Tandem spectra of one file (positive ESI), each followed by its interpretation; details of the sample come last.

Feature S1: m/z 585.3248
86.097 (5, C5H12N+), 127.087 (30, C6H11N2O+), 129.102 (7, C6H13N2O+), 155.082 (15, C7H11N2O2+), 159.092 (4), 188.071 (9, C11H10NO2+), 205.098 (9, C11H13N2O2+), 302.151 (100, C16H20N3O3+), 359.172 (30, C17H27O8+), 430.209 (4)
Call: Likely formula C26H44N6O9 ([M+H]+, ion C26H45N6O9+). This scan alone may not settle the call. Observed at 4.2 min.

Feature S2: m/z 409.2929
86.096 (100, C5H12N+), 87.100 (9), 99.092 (55, C5H11N2+), 136.076 (45, C8H10NO+), 137.079 (23), 141.114 (13, C6H13N4+), 195.150 (9, C11H19N2O+), 207.114 (11, C11H15N2O2+), 250.164 (15), 409.294 (17, C20H37N6O3+ precursor)
Call: The ion is C20H37N6O3+. Observed at 4.3 min.
Possible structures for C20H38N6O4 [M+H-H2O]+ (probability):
leupeptin, CC(=O)NC(CC(C)C)C(=O)NC(CC(C)C)C(=O)NC(C=O)CCCNC(=N)N 0.30
not listed 0.70

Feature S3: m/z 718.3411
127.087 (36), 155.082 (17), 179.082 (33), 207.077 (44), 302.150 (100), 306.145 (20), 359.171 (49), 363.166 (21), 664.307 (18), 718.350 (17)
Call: By mass alone: 155.082 C7H11N2O2+, 127.087 C6H11N2O+. Formula: undetermined. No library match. Observed at 4.3 min.

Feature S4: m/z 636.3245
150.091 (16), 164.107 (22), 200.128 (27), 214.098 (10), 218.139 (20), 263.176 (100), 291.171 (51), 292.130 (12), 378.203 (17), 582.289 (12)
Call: By mass alone: 164.107 C10H14NO+, 150.091 C9H12NO+. Formula: undetermined. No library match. Observed at 4.3 min.

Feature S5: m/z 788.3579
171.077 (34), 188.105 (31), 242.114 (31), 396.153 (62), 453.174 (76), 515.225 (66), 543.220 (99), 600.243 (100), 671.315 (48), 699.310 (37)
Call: By mass alone: 171.077 C7H11N2O3+. Formula: undetermined. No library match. Observed at 4.4 min.

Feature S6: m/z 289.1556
112.112 (9, C7H14N+), 130.065 (33, C9H8N+), 132.045 (11, C8H6NO+), 144.102 (26, C7H14NO2+), 156.102 (12, C8H14NO2+), 158.060 (100, C10H8NO+), 160.076 (23, C10H10NO+), 175.087 (14, C10H11N2O+), 243.150 (38, C15H19N2O+ (CH2O2 lost)), 289.155 (20, C16H21N2O3+ precursor)
Call: Likely formula C16H20N2O3 ([M+H]+, ion C16H21N2O3+). Observed at 4.4 min.

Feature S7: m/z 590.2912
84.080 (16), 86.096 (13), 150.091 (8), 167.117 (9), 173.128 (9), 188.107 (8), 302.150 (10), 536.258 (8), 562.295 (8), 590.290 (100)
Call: Losses from the precursor: CO to 562.295, 3 H2O to 536.258. By mass alone: 86.096 C5H12N+, 84.080 C5H10N+. Formula: undetermined. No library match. Observed at 4.4 min.

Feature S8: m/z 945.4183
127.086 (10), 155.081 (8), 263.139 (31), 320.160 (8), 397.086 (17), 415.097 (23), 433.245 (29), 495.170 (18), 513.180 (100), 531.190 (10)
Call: By mass alone: 155.081 C7H11N2O2+, 127.086 C6H11N2O+. Formula: undetermined. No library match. Observed at 4.5 min.

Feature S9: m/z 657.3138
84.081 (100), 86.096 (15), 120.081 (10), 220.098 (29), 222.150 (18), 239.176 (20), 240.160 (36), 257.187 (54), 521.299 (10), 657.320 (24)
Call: By mass alone: 120.081 C8H10N+, 86.096 C5H12N+, 84.081 C5H10N+. Tentative formulas, best first: C33H45N4O10+ (94% of fragment height). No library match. Observed at 4.5 min.

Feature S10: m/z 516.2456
70.065 (12, C4H8N+), 72.081 (100, C4H10N+), 86.097 (8, C5H12N+), 130.065 (16, C9H8N+), 183.150 (6, C10H19N2O+), 201.124 (7, C9H17N2O3+), 219.135 (10, C9H19N2O4+), 231.113 (6, C13H15N2O2+), 270.124 (9, C15H16N3O2+), 298.119 (9, C16H16N3O3+)
Call: Best ion formula, uncertain: C25H34N5O7+. Observed at 4.5 min.

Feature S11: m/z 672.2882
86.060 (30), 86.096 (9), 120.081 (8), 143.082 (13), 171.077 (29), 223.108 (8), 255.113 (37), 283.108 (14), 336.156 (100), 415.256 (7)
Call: By mass alone: 171.077 C7H11N2O3+, 143.082 C6H11N2O2+, 120.081 C8H10N+, 86.096 C5H12N+, 86.060 C4H8NO+. Formula: undetermined. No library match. Observed at 4.5 min.

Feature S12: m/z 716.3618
86.098 (24), 127.089 (50), 132.068 (19, C8H8N2+•), 143.084 (18), 155.084 (25), 171.079 (100, C10H9N3+•), 284.166 (94), 415.227 (90), 557.320 (38), 585.315 (68)
Call: Likely formula C34H49N7O10 ([M+H]+, ion C34H50N7O10+). This scan alone may not settle the call. Observed at 4.6 min.

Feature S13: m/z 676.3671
86.097 (44, C5H12N+), 127.087 (30, C6H11N2O+), 171.078 (100), 242.116 (58, C13H14N4O+•), 284.164 (31, C18H22NO2+), 302.153 (77, C21H20NO+), 313.191 (30, C19H25N2O2+), 341.185 (30, C20H25N2O3+), 359.194 (57, C15H27N4O6+), 472.282 (42, C26H38N3O5+)
Call: Likely formula C32H49N7O9 ([M+H]+, ion C32H50N7O9+). Observed at 4.6 min.

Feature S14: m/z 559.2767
72.081 (50, C4H10N+), 84.081 (100, C5H10N+), 142.123 (39, C8H16NO+), 159.149 (28, C8H19N2O+), 263.140 (39, C14H19N2O3+), 264.143 (41), 295.105 (48), 360.193 (43), 361.196 (85, C16H29N2O7+), 423.201 (56, C22H31O8+)
Call: Best ion formula, uncertain: C28H39N4O8+. Observed at 4.6 min.

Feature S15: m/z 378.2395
72.081 (89, C4H10N+), 86.096 (100, C5H12N+), 120.081 (34, C8H10N+), 166.086 (10, C9H12NO2+), 185.165 (67, C10H21N2O+), 213.160 (10, C11H21N2O2+), 229.096 (8), 230.101 (16), 258.106 (15), 361.122 (17)
Call: Tentatively Val-Ile-Phe, CCC(C)C(NC(=O)C(N)C(C)C)C(=O)NC(Cc1ccccc1)C(=O)O or a related isomer (C20H31N3O4, [M+H]+). Observed at 4.7 min.
Possible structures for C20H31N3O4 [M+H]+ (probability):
Val-Leu-Phe, CC(C)CC(NC(=O)C(N)C(C)C)C(=O)NC(Cc1ccccc1)C(=O)O 0.19
Val-Ile-Phe, CCC(C)C(NC(=O)C(N)C(C)C)C(=O)NC(Cc1ccccc1)C(=O)O 0.08
not listed 0.73

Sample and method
Species: Burkholderia
Acquired on: Orbitrap ID-X
Extract: butanol
Medium: 2S4G
Method: Orbitrap ID-X LC-MS/MS
Dataset: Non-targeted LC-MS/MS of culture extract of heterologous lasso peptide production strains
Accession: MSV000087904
